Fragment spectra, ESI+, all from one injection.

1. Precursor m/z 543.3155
110.0715 16 C5H8N3+
120.0811 9
129.1025 23
136.0760 13 C8H10NO+
143.1183 13 C7H15N2O+
155.0818 8 C7H11N2O2+
156.0774 9 C6H10N3O2+
171.0767 24 C7H11N2O3+
185.0927 9 C8H13N2O3+
187.1082 7 C8H15N2O3+
199.1083 8 C9H15N2O3+
200.1397 73 C9H18N3O2+
203.1030 79 C8H15N2O4+
211.1446 8 C11H19N2O2+
228.1349 100 C10H18N3O3+
229.1548 9 C11H21N2O3+
256.1661 11 C12H22N3O3+
284.1610 57 C13H22N3O4+
316.1875 10 C14H26N3O5+
341.2189 29 C16H29N4O4+
355.1984 17 C16H27N4O5+
359.1932 36 C15H27N4O6+
369.2509 20 C18H33N4O4+
397.2460 8
430.2307 20 C18H32N5O7+
431.2133 10 C18H31N4O8+
440.2873 8 C21H38N5O5+
543.3134 17 C24H43N6O8+ (precursor)
ID: Likely formula C24H42N6O8 ([M+H]+, ion C24H43N6O8+). A better scan would help confirm this. Retention 2.5 min.

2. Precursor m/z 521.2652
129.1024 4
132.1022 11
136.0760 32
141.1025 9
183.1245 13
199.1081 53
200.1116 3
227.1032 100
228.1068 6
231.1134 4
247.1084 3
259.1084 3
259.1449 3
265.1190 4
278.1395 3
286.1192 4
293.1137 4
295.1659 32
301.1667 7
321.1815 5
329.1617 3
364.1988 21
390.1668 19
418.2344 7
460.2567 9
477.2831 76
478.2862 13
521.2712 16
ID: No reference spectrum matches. No confident formula. By mass alone: 141.1025 C7H13N2O+, 136.0760 C8H10NO+, 132.1022 C6H14NO2+. Often a marker: 136.0760 (tyrosine immonium); isomers are possible. Retention 2.5 min.

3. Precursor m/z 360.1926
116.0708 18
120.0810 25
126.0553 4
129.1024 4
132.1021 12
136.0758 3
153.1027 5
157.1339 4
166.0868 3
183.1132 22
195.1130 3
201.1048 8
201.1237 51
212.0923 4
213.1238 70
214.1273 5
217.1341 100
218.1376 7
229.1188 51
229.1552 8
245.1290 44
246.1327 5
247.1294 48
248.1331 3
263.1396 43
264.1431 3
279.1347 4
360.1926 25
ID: Likely calcium adduct ion: CaC15H32N2O5+. Retention 2.5 min.

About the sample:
Organism: Pseudomonas sp. GM102
Mass spectrometer: Q Exactive
Run details: strain: Pseudomonas sp. GM102; material: culture supernatant; extract: methanol-water (1:1); medium: R2A; method: C18 reverse phase, positive mode, Q Exactive
Data set: Populus trees 153 microbial isolates
